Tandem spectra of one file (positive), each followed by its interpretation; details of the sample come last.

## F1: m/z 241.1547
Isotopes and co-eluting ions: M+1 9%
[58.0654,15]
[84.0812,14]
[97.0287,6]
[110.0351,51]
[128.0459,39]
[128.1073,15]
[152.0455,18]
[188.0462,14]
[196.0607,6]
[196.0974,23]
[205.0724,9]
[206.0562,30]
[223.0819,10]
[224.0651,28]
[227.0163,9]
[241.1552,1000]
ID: Tentative composition C12H21N2O3+. This scan alone may not settle the call. tR 1.5 min. Collision energy 32.

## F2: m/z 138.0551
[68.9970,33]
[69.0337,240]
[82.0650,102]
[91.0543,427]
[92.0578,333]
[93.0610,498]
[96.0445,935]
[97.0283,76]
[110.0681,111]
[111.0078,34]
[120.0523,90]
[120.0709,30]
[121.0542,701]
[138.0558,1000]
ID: The ion is C7H8NO2+. Possibly formed in the source. The spectrum may be mixed. tR 1.6 min. Collision energy 32.

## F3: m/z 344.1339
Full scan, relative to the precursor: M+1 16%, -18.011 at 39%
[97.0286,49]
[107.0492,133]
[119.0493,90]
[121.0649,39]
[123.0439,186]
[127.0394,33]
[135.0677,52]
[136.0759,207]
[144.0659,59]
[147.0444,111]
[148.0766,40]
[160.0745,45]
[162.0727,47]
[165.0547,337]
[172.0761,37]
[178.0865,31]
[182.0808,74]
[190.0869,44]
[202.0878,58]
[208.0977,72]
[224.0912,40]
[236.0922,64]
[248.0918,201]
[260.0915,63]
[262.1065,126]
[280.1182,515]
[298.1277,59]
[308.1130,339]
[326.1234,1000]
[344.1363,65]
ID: [M+H]+ of C15H21NO8; probably N-Fructosyl tyrosine, O=C(O)C(Cc1ccc(O)cc1)NCC1(O)OC(CO)C(O)C1O or a near isomer. Confidence 0.81. tR 1.6 min. Collision energy 32.
Structure candidates for C15H21NO8 [M+H]+, most likely first: N-(1-deoxy-fructopyranos-1-yl)-tyrosine betaine, O=C(O)C(Cc1ccc(O)cc1)NCC1(O)OCC(O)C(O)C1O, p=0.18; N-Fructosyl tyrosine, O=C(O)C(Cc1ccc(O)cc1)NCC1(O)OC(CO)C(O)C1O, p=0.17; O=C(O)C(Cc1ccc(O)cc1)NCC(=O)C(O)C(O)C(O)CO, p=0.03; other, p=0.62
Assigned peaks: 344.1363 = precursor; 326.1234 = C15H20NO7+ (H2O lost); 308.1130 = C15H18NO6+ (2 H2O lost); 280.1182 = C14H18NO5+ (CH2O2 + H2O lost); 260.0915 = C14H14NO4+ (CH8O4 lost); 248.0918 = C13H14NO4+ (C2H8O4 lost); 236.0922 = C12H14NO4+; 224.0912 = C11H14NO4+; 208.0977 = C11H14NO3+; 190.0869 = C11H12NO2+; 182.0808 = C9H12NO3+; 165.0547 = C9H9O3+; 147.0444 = C9H7O2+; 144.0659 = C6H10NO3+; 136.0759 = C8H10NO+; 123.0439 = C7H7O2+; 119.0493 = C8H7O+; 107.0492 = C7H7O+; 97.0286 = C5H5O2+

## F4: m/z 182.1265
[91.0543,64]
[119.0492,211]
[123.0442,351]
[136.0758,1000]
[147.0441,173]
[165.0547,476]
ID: No confident match or formula. The spectrum may be mixed. tR 1.6 min. Collision energy 32.

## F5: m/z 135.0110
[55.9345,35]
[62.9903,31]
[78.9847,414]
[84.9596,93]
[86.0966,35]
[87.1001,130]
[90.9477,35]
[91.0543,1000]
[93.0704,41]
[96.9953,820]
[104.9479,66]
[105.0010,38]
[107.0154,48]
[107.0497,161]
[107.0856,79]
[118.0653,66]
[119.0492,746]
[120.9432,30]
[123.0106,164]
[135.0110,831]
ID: Tentative composition C4H7O3S+. Possibly formed in the source. The spectrum may be mixed. tR 1.5 min. Collision energy 32.

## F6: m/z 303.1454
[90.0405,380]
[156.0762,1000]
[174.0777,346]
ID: Tentatively Phe-his, NC(Cc1ccccc1)C(=O)NC(Cc1cnc[nH]1)C(=O)O or a related isomer (C15H18N4O3, [M+H]+). Confidence 0.56. tR 1.6 min. Collision energy 32.
Structure candidates for C15H18N4O3 [M+H]+, most likely first: Phe-his, NC(Cc1ccccc1)C(=O)NC(Cc1cnc[nH]1)C(=O)O, p=0.56; other, p=0.44
Assigned peaks: 156.0762 = C6H10N3O2+

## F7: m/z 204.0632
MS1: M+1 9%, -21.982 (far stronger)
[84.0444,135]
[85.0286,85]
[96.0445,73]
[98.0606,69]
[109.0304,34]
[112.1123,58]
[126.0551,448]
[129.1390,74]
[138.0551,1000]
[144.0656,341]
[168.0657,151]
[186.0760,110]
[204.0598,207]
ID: Likely Tyrosine, NC(Cc1ccc(O)cc1)C(=O)O (C9H11NO3, [M+Na]+). Class: Carboxylic acids and derivatives. Another ion of the same compound would help confirm this. Confidence 0.86. tR 1.6 min. Collision energy 32.
Assigned peaks: 168.0657 = C8H10NO3+ (CHNa lost); 144.0656 = C6H10NO3+ (C3HNa lost); 138.0551 = C7H8NO2+ (C2H3NaO lost); 126.0551 = C6H8NO2+ (C3H3NaO lost); 98.0606 = C5H8NO+; 96.0445 = C5H6NO+; 85.0286 = C4H5O2+; 84.0444 = C4H6NO+

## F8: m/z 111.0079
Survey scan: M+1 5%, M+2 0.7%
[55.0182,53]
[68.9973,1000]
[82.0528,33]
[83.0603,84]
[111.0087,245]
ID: The ion is C5H3O3+. This scan alone may not settle the call. Confidence 0.94. tR 1.5 min. Collision energy 32.
Assigned peaks: 111.0087 = precursor; 68.9973 = C3HO2+ (C2H2O lost); 55.0182 = C3H3O+ (C2O2 lost)

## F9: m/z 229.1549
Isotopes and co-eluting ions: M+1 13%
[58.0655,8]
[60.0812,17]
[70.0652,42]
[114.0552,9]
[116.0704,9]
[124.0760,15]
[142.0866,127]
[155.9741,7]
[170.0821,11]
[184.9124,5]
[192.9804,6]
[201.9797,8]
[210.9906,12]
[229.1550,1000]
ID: Tentatively Tmap, CC(C(=O)N1CCCC1C(=O)[O-])[N+](C)(C)C (C11H21N2O3, [M]+). Class: Carboxylic acids and derivatives. Confidence 0.70. tR 1.5 min. Collision energy 32.
Structure candidates for C11H20N2O3 [M]+, most likely first: Tmap, CC(C(=O)N1CCCC1C(=O)[O-])[N+](C)(C)C, p=0.70; other, p=0.30
Assigned peaks: 229.1550 = precursor; 170.0821 = C8H12NO3+ (C3H9N lost); 142.0866 = C7H12NO2+ (C4H9NO lost); 124.0760 = C7H10NO+; 116.0704 = C5H10NO2+; 114.0552 = C5H8NO2+; 70.0652 = C4H8N+; 60.0812 = C3H10N+; 58.0655 = C3H8N+

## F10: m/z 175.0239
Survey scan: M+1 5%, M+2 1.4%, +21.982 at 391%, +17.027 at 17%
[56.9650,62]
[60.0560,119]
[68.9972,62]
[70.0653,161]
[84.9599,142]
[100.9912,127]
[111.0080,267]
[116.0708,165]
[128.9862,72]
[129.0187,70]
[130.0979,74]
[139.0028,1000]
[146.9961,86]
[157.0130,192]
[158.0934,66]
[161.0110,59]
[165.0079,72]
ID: Neutral losses: H2O to 157.0130, 2 H2O to 139.0028, CH2O2 + H2O to 111.0080. Low-mass fragments fit 129.0187 C5H5O4+, 111.0080 C5H3O3+. tR 1.5 min. Collision energy 32.

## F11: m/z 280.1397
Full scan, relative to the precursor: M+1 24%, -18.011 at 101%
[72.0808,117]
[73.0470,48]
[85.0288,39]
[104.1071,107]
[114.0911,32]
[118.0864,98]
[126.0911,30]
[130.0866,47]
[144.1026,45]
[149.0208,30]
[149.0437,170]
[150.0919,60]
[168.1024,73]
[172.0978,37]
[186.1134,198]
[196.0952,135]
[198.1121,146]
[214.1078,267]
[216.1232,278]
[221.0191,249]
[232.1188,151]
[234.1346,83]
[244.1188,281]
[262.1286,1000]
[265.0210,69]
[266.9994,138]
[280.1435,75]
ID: Tentatively CC(C)C(NC(C=O)C(O)C(O)C(O)CO)C(=O)O or a related isomer (C11H21NO7, [M+H]+). Class: Carboxylic acids and derivatives. Confidence 0.67. tR 1.5 min. Collision energy 32.
Structure candidates for C11H21NO7 [M+H]+, most likely first: CC(C)C(NC(C=O)C(O)C(O)C(O)CO)C(=O)O, p=0.20; CC(C)C(NCC(=O)C(O)C(O)C(O)CO)C(=O)O, p=0.05; N-(1-Deoxy-1-fructosyl)valine, CC(C)C(NCC1(O)OC(CO)C(O)C1O)C(=O)O, p=0.03; other, p=0.72
Assigned peaks: 262.1286 = C11H20NO6+ (H2O lost); 244.1188 = C11H18NO5+ (2 H2O lost); 234.1346 = C10H20NO5+ (CH2O2 lost); 232.1188 = C10H18NO5+ (CH4O2 lost); 216.1232 = C10H18NO4+ (CH2O2 + H2O lost); 214.1078 = C10H16NO4+ (CH6O3 lost); 198.1121 = C10H16NO3+ (CH6O4 lost); 186.1134 = C9H16NO3+ (C2H6O4 lost); 168.1024 = C9H14NO2+; 150.0919 = C9H12NO+; 149.0437 = C5H9O5+; 144.1026 = C7H14NO2+; 130.0866 = C6H12NO2+; 118.0864 = C5H12NO2+; 104.1071 = C5H14NO+; 72.0808 = C4H10N+

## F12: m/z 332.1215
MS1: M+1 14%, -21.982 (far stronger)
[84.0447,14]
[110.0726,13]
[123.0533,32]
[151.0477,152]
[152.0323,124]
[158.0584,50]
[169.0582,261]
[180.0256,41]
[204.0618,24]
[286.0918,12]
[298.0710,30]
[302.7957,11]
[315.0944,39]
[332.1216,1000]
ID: [M+Na]+ of C14H19N3O5; probably tyrosylglutamine, NC(=O)CCC(NC(=O)C(N)Cc1ccc(O)cc1)C(=O)O or a near isomer. Class: Carboxylic acids and derivatives. Confidence 0.74. tR 1.5 min. Collision energy 32.
Structure candidates for C14H19N3O5 [M+Na]+, most likely first: tyrosylglutamine, NC(=O)CCC(NC(=O)C(N)Cc1ccc(O)cc1)C(=O)O, p=0.74; other, p=0.26
Assigned peaks: 332.1216 = precursor; 315.0944 = C14H16N2NaO5+ (NH3 lost); 204.0618 = C6H10N3O5+; 169.0582 = C5H10N2NaO3+; 158.0584 = C8H9NNaO+; 152.0323 = C5H7NNaO3+; 151.0477 = C5H8N2NaO2+; 123.0533 = C4H8N2NaO+; 84.0447 = C4H6NO+

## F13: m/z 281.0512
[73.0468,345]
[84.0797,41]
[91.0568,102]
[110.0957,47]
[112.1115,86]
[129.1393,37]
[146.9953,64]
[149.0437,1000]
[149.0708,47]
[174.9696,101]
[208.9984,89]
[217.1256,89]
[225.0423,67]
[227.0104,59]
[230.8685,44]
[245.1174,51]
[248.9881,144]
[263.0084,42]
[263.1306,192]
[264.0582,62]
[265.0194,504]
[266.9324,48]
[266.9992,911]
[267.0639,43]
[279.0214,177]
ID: Reads as siloxane background ion. Confidence 0.95. The spectrum may be mixed. tR 1.5 min. Collision energy 32.

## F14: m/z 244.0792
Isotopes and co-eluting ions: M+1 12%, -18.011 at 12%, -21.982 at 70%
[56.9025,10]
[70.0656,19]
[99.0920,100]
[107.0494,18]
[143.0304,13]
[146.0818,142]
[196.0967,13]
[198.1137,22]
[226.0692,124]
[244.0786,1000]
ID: C8H15NNaO6+; most likely C8H15NO6 as [M+Na]+. No structure assigned. Confidence 0.74. tR 1.6 min. Collision energy 32.
Structure candidates for C8H15NO6 [M+Na]+, most likely first: N-acetylglucosamine, CC(=O)NC1C(O)OC(CO)C(O)C1O, p=0.11; other, p=0.89
Assigned peaks: 244.0786 = precursor; 226.0692 = C8H13NNaO5+ (H2O lost); 146.0818 = C6H12NO3+ (C2H3NaO3 lost); 107.0494 = C7H7O+; 70.0656 = C4H8N+

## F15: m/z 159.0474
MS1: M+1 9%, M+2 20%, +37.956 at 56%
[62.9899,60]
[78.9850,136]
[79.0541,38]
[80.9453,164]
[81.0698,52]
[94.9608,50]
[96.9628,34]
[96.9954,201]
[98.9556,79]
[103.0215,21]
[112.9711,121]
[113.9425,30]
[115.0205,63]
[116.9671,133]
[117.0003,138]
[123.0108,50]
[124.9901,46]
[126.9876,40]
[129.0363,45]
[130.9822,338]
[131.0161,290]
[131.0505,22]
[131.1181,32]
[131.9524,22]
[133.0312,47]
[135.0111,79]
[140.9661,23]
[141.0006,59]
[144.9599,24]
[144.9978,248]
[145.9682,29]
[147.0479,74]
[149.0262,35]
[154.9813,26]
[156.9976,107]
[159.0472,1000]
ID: Tentative composition C7H11O2S+. Another ion of the same compound would help confirm this. tR 1.5 min. Collision energy 32.

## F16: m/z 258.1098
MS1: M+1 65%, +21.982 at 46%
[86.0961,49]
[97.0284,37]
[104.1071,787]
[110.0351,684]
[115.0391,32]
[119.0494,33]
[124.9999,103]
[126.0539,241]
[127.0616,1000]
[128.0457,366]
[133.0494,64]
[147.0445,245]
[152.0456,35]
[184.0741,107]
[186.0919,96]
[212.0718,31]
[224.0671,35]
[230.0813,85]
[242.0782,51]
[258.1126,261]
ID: Low-mass fragments fit 110.0351 C4H4N3O+, 104.1071 C5H14NO+. tR 1.5 min. Collision energy 32.

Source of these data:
Species: Homo sapiens
MS platform: Thermo Q Exactive HF-X Orbitrap
Preparation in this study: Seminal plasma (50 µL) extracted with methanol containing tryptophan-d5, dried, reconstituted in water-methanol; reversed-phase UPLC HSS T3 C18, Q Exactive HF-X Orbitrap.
Material: seminal plasma
Clinical group: low semen quality
Birth outcome: Live birth
Run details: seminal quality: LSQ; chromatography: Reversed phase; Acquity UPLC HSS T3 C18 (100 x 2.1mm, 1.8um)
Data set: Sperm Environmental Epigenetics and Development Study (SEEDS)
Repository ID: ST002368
